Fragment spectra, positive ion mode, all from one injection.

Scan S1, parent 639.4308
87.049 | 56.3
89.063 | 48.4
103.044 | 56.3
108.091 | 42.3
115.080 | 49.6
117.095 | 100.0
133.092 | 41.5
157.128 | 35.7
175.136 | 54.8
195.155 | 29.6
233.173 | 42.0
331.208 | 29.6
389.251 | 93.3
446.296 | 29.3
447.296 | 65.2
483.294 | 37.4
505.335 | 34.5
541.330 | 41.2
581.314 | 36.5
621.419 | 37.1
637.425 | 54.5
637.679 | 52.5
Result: Neutral losses: H2O to 621.419. No confident formula. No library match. tR 9.2 min.

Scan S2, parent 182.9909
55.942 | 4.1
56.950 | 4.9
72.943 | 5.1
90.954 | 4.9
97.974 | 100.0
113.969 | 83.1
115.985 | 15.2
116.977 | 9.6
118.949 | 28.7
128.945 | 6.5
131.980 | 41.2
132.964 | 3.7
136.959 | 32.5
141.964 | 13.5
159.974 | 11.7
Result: Likely inorganic or metal-containing ion. Estimated probability 0.80. tR 12.5 min.

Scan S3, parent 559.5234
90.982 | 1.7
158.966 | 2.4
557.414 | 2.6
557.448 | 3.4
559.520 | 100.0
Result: Likely inorganic or metal-containing ion. This scan alone may not settle the call. Estimated probability 0.73. tR 11.6 min.

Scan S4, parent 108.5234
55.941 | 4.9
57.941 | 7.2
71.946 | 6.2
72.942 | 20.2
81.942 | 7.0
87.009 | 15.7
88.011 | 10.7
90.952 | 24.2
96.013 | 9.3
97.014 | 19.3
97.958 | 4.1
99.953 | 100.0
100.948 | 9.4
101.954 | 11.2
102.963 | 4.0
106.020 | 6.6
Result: Likely inorganic or metal-containing ion. Estimated probability 0.80. tR 12.4 min.

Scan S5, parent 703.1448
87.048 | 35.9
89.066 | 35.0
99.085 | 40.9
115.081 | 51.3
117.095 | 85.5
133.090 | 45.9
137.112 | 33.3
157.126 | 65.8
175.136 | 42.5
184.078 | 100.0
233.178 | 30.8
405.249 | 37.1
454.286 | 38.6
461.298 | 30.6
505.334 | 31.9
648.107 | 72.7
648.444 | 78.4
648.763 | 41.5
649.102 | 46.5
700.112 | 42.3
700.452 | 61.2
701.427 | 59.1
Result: Likely siloxane background ion. This scan alone may not settle the call. Estimated probability 0.92. tR 9.5 min.

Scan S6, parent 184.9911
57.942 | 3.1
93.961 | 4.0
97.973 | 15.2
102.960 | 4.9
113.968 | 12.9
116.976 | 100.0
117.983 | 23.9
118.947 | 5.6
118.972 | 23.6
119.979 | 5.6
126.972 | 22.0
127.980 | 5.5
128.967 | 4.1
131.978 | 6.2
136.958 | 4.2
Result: Likely inorganic or metal-containing ion. Estimated probability 0.80. tR 12.4 min.

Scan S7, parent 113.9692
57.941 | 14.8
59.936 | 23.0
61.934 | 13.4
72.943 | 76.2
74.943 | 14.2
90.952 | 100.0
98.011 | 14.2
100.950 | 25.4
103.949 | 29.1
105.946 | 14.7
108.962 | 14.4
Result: Likely inorganic or metal-containing ion. Estimated probability 0.80. tR 12.4 min.

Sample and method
Source: Mus musculus
Acquired on: impact
Preparation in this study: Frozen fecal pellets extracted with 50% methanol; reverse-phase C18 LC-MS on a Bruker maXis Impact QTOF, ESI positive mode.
Material: feces
Treatment: Trypanosoma cruzi infection (CL+Luc)
Method: LC-MS C18 positive ESI, maXis Impact
Health: Chagas disease (infected)
Latitude and longitude as deposited: 32.84 N, 117.26 W
Infection phase: pre
Time: day 0 post-infection
Extract: 50% methanol
Tags: Chagas, fecal, Trypanosoma cruzi
Repository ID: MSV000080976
